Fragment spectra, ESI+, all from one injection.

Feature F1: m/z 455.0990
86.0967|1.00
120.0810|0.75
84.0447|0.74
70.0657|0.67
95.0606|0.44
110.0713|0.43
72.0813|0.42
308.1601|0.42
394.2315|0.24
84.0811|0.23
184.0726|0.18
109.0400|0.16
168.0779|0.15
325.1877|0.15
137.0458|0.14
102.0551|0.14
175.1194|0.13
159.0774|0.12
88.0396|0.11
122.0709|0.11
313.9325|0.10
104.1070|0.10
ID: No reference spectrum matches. No formula scored well. By mass alone: 120.0810 C8H10N+, 104.1070 C5H14NO+, 102.0551 C4H8NO2+, 95.0606 C5H7N2+, 88.0396 C3H6NO2+, 86.0967 C5H12N+, 84.0811 C5H10N+, 84.0447 C4H6NO+, 72.0813 C4H10N+, 70.0657 C4H8N+. Possible markers: 120.0810 (phenylalanine immonium), 84.0811 (lysine or pipecolate immonium), 84.0447 (glutamate or glutamine fragment). RT = 3.3 min

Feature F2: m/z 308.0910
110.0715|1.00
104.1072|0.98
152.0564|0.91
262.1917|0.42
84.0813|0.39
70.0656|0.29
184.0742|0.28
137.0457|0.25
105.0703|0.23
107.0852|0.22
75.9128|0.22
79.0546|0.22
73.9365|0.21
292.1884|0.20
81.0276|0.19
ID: Tentative composition C17H11N5Na+. A better scan would help confirm this. RT = 3.4 min

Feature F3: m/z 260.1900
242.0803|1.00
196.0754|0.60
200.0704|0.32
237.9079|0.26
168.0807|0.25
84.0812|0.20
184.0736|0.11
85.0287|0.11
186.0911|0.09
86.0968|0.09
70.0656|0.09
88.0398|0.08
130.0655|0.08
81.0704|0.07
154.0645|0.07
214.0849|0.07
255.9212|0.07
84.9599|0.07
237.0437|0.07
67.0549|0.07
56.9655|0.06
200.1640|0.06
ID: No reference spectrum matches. No formula scored well. By mass alone: 86.0968 C5H12N+, 84.0812 C5H10N+, 81.0704 C6H9+, 70.0656 C4H8N+, 67.0549 C5H7+. Possible markers: 84.0812 (lysine or pipecolate immonium). RT = 3.4 min

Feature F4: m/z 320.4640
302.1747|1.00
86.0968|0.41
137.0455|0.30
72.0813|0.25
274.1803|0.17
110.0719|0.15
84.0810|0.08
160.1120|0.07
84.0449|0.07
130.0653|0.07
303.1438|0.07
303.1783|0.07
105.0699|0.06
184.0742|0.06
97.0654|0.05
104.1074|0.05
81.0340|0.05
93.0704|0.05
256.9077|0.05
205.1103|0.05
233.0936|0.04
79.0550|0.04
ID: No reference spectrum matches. No formula scored well. By mass alone: 104.1074 C5H14NO+, 93.0704 C7H9+, 86.0968 C5H12N+, 84.0810 C5H10N+, 84.0449 C4H6NO+, 72.0813 C4H10N+. RT = 3.3 min

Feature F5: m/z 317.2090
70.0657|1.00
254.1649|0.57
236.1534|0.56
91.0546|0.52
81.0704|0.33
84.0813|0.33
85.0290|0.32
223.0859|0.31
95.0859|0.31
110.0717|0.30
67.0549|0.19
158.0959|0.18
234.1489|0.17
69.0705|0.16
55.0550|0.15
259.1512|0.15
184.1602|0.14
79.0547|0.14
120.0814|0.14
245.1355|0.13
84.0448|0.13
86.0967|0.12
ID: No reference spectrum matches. No formula scored well. By mass alone: 95.0859 C7H11+, 91.0546 C7H7+, 86.0967 C5H12N+, 85.0290 C4H5O2+, 84.0813 C5H10N+, 84.0448 C4H6NO+, 81.0704 C6H9+, 79.0547 C6H7+, 70.0657 C4H8N+, 69.0705 C5H9+, 67.0549 C5H7+, 55.0550 C4H7+. Possible markers: 91.0546 (benzyl or tropylium), 84.0813 (lysine or pipecolate immonium), 70.0657 (proline immonium). RT = 3.4 min

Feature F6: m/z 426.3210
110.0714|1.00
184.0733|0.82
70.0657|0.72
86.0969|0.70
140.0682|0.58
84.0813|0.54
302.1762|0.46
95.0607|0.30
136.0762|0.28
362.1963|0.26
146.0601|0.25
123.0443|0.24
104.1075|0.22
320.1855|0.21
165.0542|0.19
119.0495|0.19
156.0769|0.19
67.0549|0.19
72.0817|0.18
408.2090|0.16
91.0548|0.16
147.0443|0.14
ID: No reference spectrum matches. No formula scored well. By mass alone: 104.1075 C5H14NO+, 95.0607 C5H7N2+, 91.0548 C7H7+, 86.0969 C5H12N+, 84.0813 C5H10N+, 72.0817 C4H10N+, 70.0657 C4H8N+, 67.0549 C5H7+. Possible markers: 104.1075 (choline), 91.0548 (benzyl or tropylium), 84.0813 (lysine or pipecolate immonium). RT = 3.4 min

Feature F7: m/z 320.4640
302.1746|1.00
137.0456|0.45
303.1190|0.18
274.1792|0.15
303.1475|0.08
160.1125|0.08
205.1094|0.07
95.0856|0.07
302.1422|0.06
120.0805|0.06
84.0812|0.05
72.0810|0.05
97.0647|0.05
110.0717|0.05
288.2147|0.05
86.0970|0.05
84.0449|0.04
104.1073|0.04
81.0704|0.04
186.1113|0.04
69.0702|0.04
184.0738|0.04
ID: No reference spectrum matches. No formula scored well. By mass alone: 95.0856 C7H11+, 84.0812 C5H10N+. RT = 3.4 min

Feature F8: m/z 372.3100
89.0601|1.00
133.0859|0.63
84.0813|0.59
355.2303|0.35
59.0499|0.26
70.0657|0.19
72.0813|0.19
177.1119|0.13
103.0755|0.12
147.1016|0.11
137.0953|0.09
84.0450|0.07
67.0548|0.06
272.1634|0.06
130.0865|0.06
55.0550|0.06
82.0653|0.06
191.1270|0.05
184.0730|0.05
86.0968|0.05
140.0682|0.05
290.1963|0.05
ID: Tentative composition C21H42NO4+. (p = 0.60). RT = 3.3 min.
Annotated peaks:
55.0550 = C4H7+
59.0499 = C3H7O+
67.0548 = C5H7+
70.0657 = C4H8N+
72.0813 = C4H10N+
82.0653 = C5H8N+
84.0450 = C4H6NO+
84.0813 = C5H10N+
86.0968 = C5H12N+
103.0755 = C5H11O2+
130.0865 = C6H12NO2+
137.0953 = C9H13O+
147.1016 = C7H15O3+
191.1270 = C9H19O4+

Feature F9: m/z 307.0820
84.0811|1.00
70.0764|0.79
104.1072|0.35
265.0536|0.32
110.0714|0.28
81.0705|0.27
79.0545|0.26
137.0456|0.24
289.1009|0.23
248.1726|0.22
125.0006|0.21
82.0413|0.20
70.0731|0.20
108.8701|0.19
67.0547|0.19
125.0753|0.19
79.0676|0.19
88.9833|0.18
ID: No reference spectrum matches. No formula scored well. By mass alone: 104.1072 C5H14NO+, 84.0811 C5H10N+, 81.0705 C6H9+, 79.0545 C6H7+, 67.0547 C5H7+. Possible markers: 104.1072 (choline), 84.0811 (lysine or pipecolate immonium). RT = 3.4 min

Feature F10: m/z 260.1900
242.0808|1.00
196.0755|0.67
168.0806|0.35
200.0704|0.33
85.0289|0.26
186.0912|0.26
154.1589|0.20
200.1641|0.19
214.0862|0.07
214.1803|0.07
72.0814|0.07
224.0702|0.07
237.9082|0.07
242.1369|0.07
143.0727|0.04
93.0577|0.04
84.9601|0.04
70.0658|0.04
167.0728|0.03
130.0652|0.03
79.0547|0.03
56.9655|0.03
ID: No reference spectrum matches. No formula scored well. By mass alone: 154.1589 C10H20N+, 72.0814 C4H10N+. RT = 3.3 min

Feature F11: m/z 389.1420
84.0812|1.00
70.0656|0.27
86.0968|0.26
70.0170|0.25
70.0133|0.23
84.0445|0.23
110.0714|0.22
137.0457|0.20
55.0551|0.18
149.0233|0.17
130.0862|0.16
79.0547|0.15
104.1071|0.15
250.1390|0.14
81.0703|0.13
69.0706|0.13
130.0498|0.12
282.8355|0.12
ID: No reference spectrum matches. No formula scored well. By mass alone: 104.1071 C5H14NO+, 86.0968 C5H12N+, 84.0812 C5H10N+, 84.0445 C4H6NO+, 81.0703 C6H9+, 79.0547 C6H7+, 70.0656 C4H8N+, 69.0706 C5H9+, 55.0551 C4H7+. Possible markers: 86.0968 (leucine or isoleucine immonium), 84.0812 (lysine or pipecolate immonium), 84.0445 (glutamate or glutamine fragment). RT = 3.3 min

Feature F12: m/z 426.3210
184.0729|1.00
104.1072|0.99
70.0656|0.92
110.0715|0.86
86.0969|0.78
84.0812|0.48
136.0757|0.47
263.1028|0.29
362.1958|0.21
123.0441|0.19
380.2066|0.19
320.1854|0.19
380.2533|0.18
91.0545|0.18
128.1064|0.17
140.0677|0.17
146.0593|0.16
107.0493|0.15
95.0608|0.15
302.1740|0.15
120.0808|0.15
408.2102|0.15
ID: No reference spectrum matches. No formula scored well. By mass alone: 104.1072 C5H14NO+, 95.0608 C5H7N2+, 91.0545 C7H7+, 86.0969 C5H12N+, 84.0812 C5H10N+, 70.0656 C4H8N+. Possible markers: 104.1072 (choline), 91.0545 (benzyl or tropylium), 84.0812 (lysine or pipecolate immonium). RT = 3.3 min

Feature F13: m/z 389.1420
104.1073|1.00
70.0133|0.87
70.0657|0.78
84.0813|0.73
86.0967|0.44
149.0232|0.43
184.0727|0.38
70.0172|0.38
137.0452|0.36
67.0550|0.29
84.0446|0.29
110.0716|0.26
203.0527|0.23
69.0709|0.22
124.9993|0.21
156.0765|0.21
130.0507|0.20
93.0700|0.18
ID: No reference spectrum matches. No formula scored well. By mass alone: 104.1073 C5H14NO+, 93.0700 C7H9+, 86.0967 C5H12N+, 84.0813 C5H10N+, 84.0446 C4H6NO+, 70.0657 C4H8N+, 69.0709 C5H9+, 67.0550 C5H7+. Possible markers: 104.1073 (choline), 84.0813 (lysine or pipecolate immonium), 84.0446 (glutamate or glutamine fragment). RT = 3.4 min

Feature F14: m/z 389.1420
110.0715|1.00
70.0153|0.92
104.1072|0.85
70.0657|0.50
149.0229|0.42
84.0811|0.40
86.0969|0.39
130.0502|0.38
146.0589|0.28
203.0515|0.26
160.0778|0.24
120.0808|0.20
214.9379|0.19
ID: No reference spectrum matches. No formula scored well. By mass alone: 130.0502 C5H8NO3+, 104.1072 C5H14NO+, 86.0969 C5H12N+, 84.0811 C5H10N+, 70.0657 C4H8N+. Possible markers: 104.1072 (choline), 86.0969 (leucine or isoleucine immonium), 84.0811 (lysine or pipecolate immonium). RT = 3.4 min

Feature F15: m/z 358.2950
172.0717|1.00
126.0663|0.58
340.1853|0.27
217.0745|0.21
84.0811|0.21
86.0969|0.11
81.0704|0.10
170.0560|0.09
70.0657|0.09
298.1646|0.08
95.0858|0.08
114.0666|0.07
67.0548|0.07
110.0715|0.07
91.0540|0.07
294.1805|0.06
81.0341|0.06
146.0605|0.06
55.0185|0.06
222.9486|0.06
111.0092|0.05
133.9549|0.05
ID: Tentative composition C20H40NO4+. A better scan would help confirm this. RT = 3.3 min

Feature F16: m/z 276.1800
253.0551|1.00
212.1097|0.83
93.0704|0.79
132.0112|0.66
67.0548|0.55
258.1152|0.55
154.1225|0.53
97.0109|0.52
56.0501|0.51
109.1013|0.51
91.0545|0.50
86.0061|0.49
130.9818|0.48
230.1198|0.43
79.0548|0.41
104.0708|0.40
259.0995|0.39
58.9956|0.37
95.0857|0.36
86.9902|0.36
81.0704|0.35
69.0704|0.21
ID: The ion is C13H26NO5+. A better scan would help confirm this. RT = 3.4 min

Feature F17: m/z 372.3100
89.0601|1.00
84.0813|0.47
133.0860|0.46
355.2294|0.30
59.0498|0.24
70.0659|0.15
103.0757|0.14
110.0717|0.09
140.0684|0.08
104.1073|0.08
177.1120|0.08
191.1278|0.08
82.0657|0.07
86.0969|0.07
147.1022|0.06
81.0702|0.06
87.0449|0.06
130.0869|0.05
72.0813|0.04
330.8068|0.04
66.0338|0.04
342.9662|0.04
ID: Tentative composition C21H42NO4+. (p = 0.60). RT = 3.4 min.
Annotated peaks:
59.0498 = C3H7O+
66.0338 = C4H4N+
70.0659 = C4H8N+
72.0813 = C4H10N+
81.0702 = C6H9+
82.0657 = C5H8N+
84.0813 = C5H10N+
86.0969 = C5H12N+
87.0449 = C4H7O2+
103.0757 = C5H11O2+
104.1073 = C5H14NO+
130.0869 = C6H12NO2+
147.1022 = C7H15O3+
191.1278 = C9H19O4+

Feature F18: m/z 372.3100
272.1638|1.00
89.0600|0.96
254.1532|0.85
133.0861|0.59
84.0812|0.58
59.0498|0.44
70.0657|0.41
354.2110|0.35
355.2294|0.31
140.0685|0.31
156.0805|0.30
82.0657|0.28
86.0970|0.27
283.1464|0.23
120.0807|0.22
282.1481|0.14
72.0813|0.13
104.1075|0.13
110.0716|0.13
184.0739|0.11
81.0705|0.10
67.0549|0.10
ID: Tentative composition C21H42NO4+. The call may need more than this one scan. (p = 0.60). RT = 3.3 min.
Annotated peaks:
59.0498 = C3H7O+
67.0549 = C5H7+
81.0705 = C6H9+

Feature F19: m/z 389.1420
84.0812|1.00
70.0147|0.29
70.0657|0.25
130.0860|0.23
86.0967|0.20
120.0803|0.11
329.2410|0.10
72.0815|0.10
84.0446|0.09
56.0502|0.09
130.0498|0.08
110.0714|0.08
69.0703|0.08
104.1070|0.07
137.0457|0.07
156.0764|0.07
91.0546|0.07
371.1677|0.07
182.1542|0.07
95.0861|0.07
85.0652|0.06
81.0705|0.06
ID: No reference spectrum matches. No formula scored well. By mass alone: 104.1070 C5H14NO+, 95.0861 C7H11+, 91.0546 C7H7+, 86.0967 C5H12N+, 84.0812 C5H10N+, 84.0446 C4H6NO+, 81.0705 C6H9+, 72.0815 C4H10N+, 70.0657 C4H8N+, 69.0703 C5H9+, 56.0502 C3H6N+. Possible markers: 86.0967 (leucine or isoleucine immonium), 84.0812 (lysine or pipecolate immonium), 70.0657 (proline immonium). RT = 3.3 min

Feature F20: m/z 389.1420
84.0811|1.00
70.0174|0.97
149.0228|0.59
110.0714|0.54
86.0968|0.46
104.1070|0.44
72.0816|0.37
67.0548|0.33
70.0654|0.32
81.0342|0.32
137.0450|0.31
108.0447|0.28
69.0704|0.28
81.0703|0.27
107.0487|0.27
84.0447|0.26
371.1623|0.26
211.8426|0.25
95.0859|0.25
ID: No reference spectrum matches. No formula scored well. By mass alone: 104.1070 C5H14NO+, 95.0859 C7H11+, 86.0968 C5H12N+, 84.0811 C5H10N+, 84.0447 C4H6NO+, 81.0703 C6H9+, 72.0816 C4H10N+, 70.0654 C4H8N+, 69.0704 C5H9+, 67.0548 C5H7+. Possible markers: 104.1070 (choline), 86.0968 (leucine or isoleucine immonium), 84.0811 (lysine or pipecolate immonium). RT = 3.4 min

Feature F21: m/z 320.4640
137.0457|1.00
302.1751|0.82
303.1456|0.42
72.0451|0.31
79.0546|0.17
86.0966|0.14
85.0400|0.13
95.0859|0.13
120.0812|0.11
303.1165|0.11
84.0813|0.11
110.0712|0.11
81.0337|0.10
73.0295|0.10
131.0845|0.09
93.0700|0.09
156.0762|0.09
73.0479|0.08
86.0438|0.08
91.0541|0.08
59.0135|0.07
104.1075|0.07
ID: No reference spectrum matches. No formula scored well. By mass alone: 120.0812 C8H10N+, 104.1075 C5H14NO+, 95.0859 C7H11+, 93.0700 C7H9+, 86.0966 C5H12N+, 85.0400 C3H5N2O+, 84.0813 C5H10N+, 79.0546 C6H7+, 73.0295 C3H5O2+, 72.0451 C3H6NO+, 59.0135 C2H3O2+. RT = 3.4 min

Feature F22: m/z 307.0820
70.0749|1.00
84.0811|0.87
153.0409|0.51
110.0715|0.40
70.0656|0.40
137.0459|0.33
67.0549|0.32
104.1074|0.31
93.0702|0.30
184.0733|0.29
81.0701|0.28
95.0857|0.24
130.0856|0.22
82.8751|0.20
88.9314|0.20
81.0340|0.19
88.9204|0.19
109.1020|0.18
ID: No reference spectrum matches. No formula scored well. By mass alone: 109.1020 C8H13+, 104.1074 C5H14NO+, 95.0857 C7H11+, 93.0702 C7H9+, 84.0811 C5H10N+, 81.0701 C6H9+, 70.0656 C4H8N+, 67.0549 C5H7+. Possible markers: 104.1074 (choline), 84.0811 (lysine or pipecolate immonium), 70.0656 (proline immonium). RT = 3.4 min

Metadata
Organism: Papio
Acquired on: Q Exactive
Preparation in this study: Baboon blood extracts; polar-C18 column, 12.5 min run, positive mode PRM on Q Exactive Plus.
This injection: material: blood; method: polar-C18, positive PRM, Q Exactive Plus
Project: Massive UTEP BB Pos PRM 04192019
Accession: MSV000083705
